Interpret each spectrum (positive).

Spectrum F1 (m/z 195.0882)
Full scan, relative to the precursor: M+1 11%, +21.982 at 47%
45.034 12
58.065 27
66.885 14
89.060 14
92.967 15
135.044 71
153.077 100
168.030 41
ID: Ion formula probably C8H11N4O2+. Estimated probability 0.53. Observed at 263 s. CE 30.
Assigned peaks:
- 45.034 C2H5O+
- 58.065 C3H8N+
- 153.077 C6H9N4O+ (C2H2O lost)
Candidates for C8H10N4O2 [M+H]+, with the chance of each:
- 0.06 CC(=O)Nc1cc(NC(C)=O)ncn1
- 0.05 N-(2-acetamidopyrimidin-4-yl)acetamide, CC(=O)Nc1ccnc(NC(C)=O)n1
- 0.89 other

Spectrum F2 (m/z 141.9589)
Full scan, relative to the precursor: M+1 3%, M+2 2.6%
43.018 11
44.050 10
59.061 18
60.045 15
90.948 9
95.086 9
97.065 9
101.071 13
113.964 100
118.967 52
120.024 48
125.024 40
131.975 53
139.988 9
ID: Likely inorganic or metal-containing ion. Estimated probability 0.80. Observed at 263 s. CE 30.

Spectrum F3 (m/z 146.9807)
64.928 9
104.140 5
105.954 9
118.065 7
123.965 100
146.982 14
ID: Likely inorganic or metal-containing ion. Estimated probability 0.65. Observed at 263 s. CE 30.

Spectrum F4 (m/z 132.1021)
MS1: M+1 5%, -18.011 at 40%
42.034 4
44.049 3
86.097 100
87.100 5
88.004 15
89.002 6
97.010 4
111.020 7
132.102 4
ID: [M+H]+ of C6H13NO2; a weak lead is Leucine, CC(C)CC(N)C(=O)O or something close to it. Class: Carboxylic acids and derivatives. Estimated probability 0.63. Observed at 263 s. CE 30.
Assigned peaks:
- 86.097 C5H12N+ (CH2O2 lost)
- 132.102 C6H14NO2+ precursor
Candidates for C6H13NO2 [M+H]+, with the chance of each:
- 0.63 Leucine, CC(C)CC(N)C(=O)O
- 0.06 Isoleucine, CCC(C)C(N)C(=O)O
- 0.31 other

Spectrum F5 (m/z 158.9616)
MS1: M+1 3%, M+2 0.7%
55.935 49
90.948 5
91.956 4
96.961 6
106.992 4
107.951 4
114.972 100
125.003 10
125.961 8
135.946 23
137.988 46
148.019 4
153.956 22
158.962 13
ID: Likely inorganic or metal-containing ion. Estimated probability 0.80. Observed at 264 s. CE 30.

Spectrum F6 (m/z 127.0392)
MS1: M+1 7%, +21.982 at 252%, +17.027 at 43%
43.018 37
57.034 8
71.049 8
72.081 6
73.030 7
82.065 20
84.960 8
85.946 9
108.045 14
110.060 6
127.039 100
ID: The ion is C6H7O3+. Observed at 264 s. CE 30.

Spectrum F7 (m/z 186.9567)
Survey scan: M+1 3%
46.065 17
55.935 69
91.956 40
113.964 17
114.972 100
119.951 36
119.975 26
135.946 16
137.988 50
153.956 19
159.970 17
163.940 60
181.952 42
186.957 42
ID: Likely inorganic or metal-containing ion. Estimated probability 0.80. Observed at 264 s. CE 30.

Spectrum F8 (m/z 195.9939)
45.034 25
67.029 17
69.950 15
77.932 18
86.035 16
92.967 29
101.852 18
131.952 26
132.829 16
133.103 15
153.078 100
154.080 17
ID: Not annotated. Observed at 264 s. CE 30.

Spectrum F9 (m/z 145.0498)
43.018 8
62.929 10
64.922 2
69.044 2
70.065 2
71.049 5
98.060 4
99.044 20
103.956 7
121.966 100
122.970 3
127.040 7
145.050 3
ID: The ion is C6H9O4+. Some main peaks are unassigned, so the spectrum may be mixed. The spectrum may be mixed. Observed at 264 s. CE 30.

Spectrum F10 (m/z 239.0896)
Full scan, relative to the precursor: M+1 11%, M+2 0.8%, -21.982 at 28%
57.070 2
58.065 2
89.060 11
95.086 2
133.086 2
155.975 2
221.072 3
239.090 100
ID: C10H16NaO5+; most likely C10H16O5 as [M+Na]+. No structure assigned. A better scan would help confirm this. Estimated probability 0.70. Observed at 264 s. CE 30.
Assigned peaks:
- 57.070 C4H9+
- 89.060 C4H9O2+
- 95.086 C7H11+
- 133.086 C6H13O3+
- 239.090 C10H16NaO5+ precursor

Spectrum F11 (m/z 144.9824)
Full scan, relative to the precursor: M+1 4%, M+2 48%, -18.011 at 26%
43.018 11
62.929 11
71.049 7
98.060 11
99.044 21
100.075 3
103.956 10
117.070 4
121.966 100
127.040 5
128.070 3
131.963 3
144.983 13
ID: Likely inorganic or metal-containing ion. Estimated probability 0.80. Observed at 264 s. CE 30.

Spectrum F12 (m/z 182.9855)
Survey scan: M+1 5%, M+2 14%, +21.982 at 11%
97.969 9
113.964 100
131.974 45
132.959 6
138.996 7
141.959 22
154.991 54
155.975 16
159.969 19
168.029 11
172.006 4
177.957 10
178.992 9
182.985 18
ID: Likely inorganic or metal-containing ion. Estimated probability 0.80. Observed at 265 s. CE 30.

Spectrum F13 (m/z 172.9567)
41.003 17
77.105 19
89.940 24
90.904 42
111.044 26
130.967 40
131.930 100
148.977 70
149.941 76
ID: Likely inorganic or metal-containing ion. Estimated probability 0.80. Observed at 265 s. CE 30.

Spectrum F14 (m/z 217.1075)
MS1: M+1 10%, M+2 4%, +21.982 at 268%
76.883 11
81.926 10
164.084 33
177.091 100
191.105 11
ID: Ion formula probably C10H17O5+. Another ion of the same compound would help confirm this. Some main peaks are unassigned, so the spectrum may be mixed. Observed at 265 s. CE 30.

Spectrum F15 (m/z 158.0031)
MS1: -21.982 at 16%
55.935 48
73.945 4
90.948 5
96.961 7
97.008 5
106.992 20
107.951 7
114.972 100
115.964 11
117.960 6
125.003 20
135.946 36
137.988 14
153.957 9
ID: Likely inorganic or metal-containing ion. Estimated probability 0.80. Observed at 265 s. CE 30.

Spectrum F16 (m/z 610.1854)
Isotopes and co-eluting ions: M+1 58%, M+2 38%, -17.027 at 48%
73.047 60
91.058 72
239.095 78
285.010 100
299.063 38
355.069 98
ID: Likely siloxane background ion. Estimated probability 0.95. Observed at 265 s. CE 30.

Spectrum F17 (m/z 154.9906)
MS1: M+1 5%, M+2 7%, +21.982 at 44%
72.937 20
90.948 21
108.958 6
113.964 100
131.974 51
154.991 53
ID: Likely inorganic or metal-containing ion. Estimated probability 0.80. Observed at 266 s. CE 30.

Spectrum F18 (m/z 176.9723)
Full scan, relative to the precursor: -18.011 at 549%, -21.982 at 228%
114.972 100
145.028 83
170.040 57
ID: Likely inorganic or metal-containing ion. A better scan would help confirm this. Estimated probability 0.78. Observed at 266 s. CE 30.

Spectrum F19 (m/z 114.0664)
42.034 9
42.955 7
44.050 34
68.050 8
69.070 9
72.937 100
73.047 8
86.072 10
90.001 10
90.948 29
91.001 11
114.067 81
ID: Ion formula probably C4H8N3O+. The call may need more than this one scan. The spectrum may be mixed. Observed at 266 s. CE 30.

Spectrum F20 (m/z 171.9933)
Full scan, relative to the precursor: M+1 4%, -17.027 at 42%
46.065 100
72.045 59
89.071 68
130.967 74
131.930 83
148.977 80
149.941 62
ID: Likely inorganic or metal-containing ion. A better scan would help confirm this. Estimated probability 0.78. Observed at 266 s. CE 30.

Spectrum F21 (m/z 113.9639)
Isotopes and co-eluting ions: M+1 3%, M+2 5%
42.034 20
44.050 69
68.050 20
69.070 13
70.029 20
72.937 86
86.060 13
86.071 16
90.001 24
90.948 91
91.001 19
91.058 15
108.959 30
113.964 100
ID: Likely iron adduct ion: FeC2H4NO+. Estimated probability 0.97. Observed at 266 s. CE 30.

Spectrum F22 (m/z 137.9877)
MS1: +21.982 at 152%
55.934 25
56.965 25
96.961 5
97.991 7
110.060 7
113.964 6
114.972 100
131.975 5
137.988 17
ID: Likely inorganic or metal-containing ion. Estimated probability 0.80. Observed at 267 s. CE 30.

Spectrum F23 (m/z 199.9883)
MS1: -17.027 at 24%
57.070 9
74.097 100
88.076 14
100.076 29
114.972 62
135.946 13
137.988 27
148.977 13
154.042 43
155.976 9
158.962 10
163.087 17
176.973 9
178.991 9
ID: Likely iron adduct ion: FeC5H8N2O3+. Estimated probability 0.95. Observed at 267 s. CE 30.

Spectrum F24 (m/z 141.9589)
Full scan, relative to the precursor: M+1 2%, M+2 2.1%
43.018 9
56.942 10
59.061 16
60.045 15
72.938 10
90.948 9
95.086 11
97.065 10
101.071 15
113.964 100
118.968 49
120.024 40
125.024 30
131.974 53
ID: Likely inorganic or metal-containing ion. Estimated probability 0.80. Observed at 267 s. CE 30.

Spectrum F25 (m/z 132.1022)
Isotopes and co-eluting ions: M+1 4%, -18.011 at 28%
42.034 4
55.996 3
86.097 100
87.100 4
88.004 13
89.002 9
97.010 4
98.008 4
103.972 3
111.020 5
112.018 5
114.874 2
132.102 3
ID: C6H14NO2+; most likely C6H13NO2 as [M+H]+. No structure assigned. Class: Carboxylic acids and derivatives. A better scan would help confirm this. Estimated probability 0.93. Observed at 268 s. CE 30.
Assigned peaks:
- 86.097 C5H12N+ (CH2O2 lost)
- 132.102 C6H14NO2+ precursor
Candidates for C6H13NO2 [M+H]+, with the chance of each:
- 0.12 Leucine, CC(C)CC(N)C(=O)O
- 0.06 Isoleucine, CCC(C)C(N)C(=O)O
- 0.04 Norleucine, CCCCC(N)C(=O)O
- 0.78 other

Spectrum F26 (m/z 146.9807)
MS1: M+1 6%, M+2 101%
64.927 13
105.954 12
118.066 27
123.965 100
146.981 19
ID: Likely inorganic or metal-containing ion. Estimated probability 0.80. Observed at 268 s. CE 30.

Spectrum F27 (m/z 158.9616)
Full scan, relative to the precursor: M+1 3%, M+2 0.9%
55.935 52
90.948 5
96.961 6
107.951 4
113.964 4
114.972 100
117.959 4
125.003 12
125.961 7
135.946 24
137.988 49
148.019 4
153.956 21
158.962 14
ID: Likely inorganic or metal-containing ion. Estimated probability 0.80. Observed at 268 s. CE 30.

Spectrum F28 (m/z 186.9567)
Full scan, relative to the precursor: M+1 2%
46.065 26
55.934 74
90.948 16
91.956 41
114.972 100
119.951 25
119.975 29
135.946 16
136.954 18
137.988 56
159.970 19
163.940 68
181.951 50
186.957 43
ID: Likely inorganic or metal-containing ion. Estimated probability 0.80. Observed at 268 s. CE 30.

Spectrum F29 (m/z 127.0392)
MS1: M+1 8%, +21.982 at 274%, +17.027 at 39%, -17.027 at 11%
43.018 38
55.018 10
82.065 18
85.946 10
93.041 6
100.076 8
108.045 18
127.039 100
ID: The ion is C6H7O3+. Observed at 268 s. CE 30.

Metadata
Sample origin: Thermus thermophilus
Acquired on: Thermo Orbitrap Exploris 120
Method: positive ion mode
Material: sterilized milk culture
Group: thermophile
Treatment: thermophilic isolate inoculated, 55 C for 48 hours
Strain: isolate AR1
This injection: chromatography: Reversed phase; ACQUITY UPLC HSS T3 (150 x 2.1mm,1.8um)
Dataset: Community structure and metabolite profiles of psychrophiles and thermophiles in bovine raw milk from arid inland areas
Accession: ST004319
